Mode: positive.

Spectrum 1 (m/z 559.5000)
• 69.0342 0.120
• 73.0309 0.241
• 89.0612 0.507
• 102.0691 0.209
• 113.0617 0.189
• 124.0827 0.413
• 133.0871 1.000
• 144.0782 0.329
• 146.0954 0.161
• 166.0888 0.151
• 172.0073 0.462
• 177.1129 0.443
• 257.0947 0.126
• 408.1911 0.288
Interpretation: By mass alone: 113.0617 C6H9O2+, 89.0612 C4H9O2+. Commonly read as 89.0612 (polyethylene glycol unit), though other structures fit. Formula: undetermined. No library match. Observed at 5.0 min.

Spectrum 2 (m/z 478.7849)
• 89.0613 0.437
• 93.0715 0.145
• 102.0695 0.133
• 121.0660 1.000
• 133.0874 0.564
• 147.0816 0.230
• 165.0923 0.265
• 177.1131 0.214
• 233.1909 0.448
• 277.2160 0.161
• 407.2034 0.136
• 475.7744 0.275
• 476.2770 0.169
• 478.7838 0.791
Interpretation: By mass alone: 93.0715 C7H9+, 89.0613 C4H9O2+. Commonly read as 89.0613 (polyethylene glycol unit), though other structures fit. Formula: undetermined. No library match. Observed at 6.5 min.

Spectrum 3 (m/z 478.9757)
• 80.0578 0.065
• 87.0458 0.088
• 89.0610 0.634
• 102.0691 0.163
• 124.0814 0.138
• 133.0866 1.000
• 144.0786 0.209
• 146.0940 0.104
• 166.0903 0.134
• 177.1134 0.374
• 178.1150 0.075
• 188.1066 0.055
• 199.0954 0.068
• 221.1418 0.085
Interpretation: By mass alone: 89.0610 C4H9O2+, 87.0458 C4H7O2+. Commonly read as 89.0610 (polyethylene glycol unit), though other structures fit. Formula: undetermined. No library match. Observed at 4.3 min.

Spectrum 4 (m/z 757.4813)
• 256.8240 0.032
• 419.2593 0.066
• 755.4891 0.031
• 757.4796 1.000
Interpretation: Ion formula probably C44H71KNaO6+. This ion alone may not settle the call. Observed at 10.0 min.

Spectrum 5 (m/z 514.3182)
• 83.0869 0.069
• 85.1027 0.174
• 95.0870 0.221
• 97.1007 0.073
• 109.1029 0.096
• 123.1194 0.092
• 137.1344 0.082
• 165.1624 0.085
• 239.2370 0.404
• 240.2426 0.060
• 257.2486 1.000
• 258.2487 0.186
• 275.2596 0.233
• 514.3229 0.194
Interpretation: By mass alone: 137.1344 C10H17+, 109.1029 C8H13+, 97.1007 C7H13+, 95.0870 C7H11+, 85.1027 C6H13+, 83.0869 C6H11+. Formula: undetermined. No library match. Observed at 8.2 min.

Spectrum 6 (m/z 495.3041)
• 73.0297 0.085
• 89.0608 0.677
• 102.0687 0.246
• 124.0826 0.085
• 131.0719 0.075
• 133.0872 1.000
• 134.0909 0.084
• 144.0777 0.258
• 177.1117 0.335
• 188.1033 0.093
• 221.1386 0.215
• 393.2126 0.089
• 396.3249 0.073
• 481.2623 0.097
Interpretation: By mass alone: 89.0608 C4H9O2+, 73.0297 C3H5O2+. Commonly read as 89.0608 (polyethylene glycol unit), though other structures fit. Formula: undetermined. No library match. Observed at 4.3 min.

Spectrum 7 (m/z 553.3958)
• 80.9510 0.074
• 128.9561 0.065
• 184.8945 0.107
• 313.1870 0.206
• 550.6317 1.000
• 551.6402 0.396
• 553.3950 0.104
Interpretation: Ion formula probably C30H58NaO5S+. This scan alone may not settle the call. Much of the strong signal is not assigned to this ion. Observed at 9.9 min.

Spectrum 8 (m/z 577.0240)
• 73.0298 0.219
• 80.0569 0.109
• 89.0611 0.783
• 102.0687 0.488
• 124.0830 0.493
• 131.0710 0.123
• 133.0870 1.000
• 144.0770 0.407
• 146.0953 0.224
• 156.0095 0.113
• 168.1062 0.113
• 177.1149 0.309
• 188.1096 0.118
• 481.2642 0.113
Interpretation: By mass alone: 89.0611 C4H9O2+, 73.0298 C3H5O2+. Commonly read as 89.0611 (polyethylene glycol unit), though other structures fit. Formula: undetermined. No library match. Observed at 5.0 min.

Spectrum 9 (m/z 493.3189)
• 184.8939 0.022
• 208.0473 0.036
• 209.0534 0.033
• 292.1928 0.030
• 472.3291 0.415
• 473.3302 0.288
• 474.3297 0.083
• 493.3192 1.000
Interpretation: Ion formula probably C26H46NaO7+. This ion alone may not settle the call. Observed at 8.8 min.

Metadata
Source: Homo sapiens
Instrument: maXis
Preparation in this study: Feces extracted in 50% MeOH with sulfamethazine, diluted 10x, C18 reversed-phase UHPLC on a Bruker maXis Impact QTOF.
Treatment: with buffer
Clinical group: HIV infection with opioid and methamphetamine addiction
Material: feces
Extract: 50% methanol
Method: C18 RP-UHPLC, Bruker maXis Impact
Title: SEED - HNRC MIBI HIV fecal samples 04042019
